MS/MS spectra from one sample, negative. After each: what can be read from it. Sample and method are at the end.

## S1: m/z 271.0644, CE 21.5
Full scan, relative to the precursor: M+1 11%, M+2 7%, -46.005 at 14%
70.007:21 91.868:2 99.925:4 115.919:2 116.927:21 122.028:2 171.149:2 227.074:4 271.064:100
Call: Reads as inorganic or metal-containing ion. This scan alone may not settle the call. Estimated probability 0.78. Eluted at 103 s.

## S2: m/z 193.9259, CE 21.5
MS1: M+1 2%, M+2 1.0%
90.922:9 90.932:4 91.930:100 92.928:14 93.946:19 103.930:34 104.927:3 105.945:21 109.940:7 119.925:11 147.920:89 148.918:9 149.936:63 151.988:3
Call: Reads as inorganic or metal-containing ion. Estimated probability 0.80. Eluted at 104 s.

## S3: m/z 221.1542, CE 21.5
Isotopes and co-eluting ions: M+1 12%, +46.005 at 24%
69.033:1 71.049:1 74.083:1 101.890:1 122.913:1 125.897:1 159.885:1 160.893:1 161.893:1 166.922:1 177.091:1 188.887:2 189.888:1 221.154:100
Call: Ion formula probably C14H21O2-. This scan alone may not settle the call. Eluted at 105 s.

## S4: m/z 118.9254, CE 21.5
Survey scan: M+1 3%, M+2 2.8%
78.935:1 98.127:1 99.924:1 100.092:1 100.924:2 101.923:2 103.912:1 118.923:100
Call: Reads as inorganic or metal-containing ion. Estimated probability 0.80. Eluted at 105 s.

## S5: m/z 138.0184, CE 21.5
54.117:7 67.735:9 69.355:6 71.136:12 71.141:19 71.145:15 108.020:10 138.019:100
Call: Reads as inorganic or metal-containing ion. This scan alone may not settle the call. Estimated probability 0.78. Eluted at 105 s.

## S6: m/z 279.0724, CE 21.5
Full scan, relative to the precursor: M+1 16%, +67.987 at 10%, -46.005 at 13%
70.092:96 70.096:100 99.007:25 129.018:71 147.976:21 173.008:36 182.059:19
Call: Ion formula probably C10H15O9-. This scan alone may not settle the call. Eluted at 106 s.

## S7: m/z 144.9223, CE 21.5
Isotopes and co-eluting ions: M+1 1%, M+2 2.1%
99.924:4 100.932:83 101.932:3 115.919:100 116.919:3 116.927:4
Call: Reads as inorganic or metal-containing ion. Estimated probability 0.80. Eluted at 107 s.

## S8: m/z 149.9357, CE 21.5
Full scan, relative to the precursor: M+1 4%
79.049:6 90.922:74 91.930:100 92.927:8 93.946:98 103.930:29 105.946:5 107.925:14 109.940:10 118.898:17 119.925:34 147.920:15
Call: Reads as inorganic or metal-containing ion. Estimated probability 0.80. Eluted at 107 s.

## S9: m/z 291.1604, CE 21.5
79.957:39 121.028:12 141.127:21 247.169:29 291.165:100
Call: Ion formula probably C17H23O4-. The spectrum may be mixed. Eluted at 108 s.

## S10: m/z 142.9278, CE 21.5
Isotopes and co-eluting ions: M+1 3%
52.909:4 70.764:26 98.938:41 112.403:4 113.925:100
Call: Reads as inorganic or metal-containing ion. This scan alone may not settle the call. Estimated probability 0.78. Eluted at 109 s.

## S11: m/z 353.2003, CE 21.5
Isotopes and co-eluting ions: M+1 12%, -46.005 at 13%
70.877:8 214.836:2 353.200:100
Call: Ion formula probably C16H33O6S-. This ion alone may not settle the call. Eluted at 109 s.

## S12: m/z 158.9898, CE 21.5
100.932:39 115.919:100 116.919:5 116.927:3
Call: Reads as inorganic or metal-containing ion. Estimated probability 0.80. The spectrum may be mixed. Eluted at 110 s.

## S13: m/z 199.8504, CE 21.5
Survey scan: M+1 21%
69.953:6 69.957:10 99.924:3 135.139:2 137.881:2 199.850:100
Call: Reads as inorganic or metal-containing ion. This scan alone may not settle the call. Estimated probability 0.78. Eluted at 114 s.

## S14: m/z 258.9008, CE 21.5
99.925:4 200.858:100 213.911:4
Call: Reads as inorganic or metal-containing ion. This scan alone may not settle the call. Estimated probability 0.78. Eluted at 114 s.

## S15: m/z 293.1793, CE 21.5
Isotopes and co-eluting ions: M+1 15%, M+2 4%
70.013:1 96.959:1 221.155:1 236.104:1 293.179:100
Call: Tentatively Myristyl sulfate, CCCCCCCCCCCCCCOS(=O)(=O)O or a related isomer (C14H30O4S, [M-H]-). Eluted at 117 s.

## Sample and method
Species: Solanum lycopersicum
MS platform: Thermo Q Exactive Plus Orbitrap
Sample: strain: Moneymaker; material: roots; extract: isopropanol/chloroform/methanol lipid extraction; treatment: hypoxia (48 h waterlogging); method: C30 reversed phase, negative mode; chromatography: Reversed phase; Thermo Accucore C30 (150 x 2.1mm,2.6um)
Data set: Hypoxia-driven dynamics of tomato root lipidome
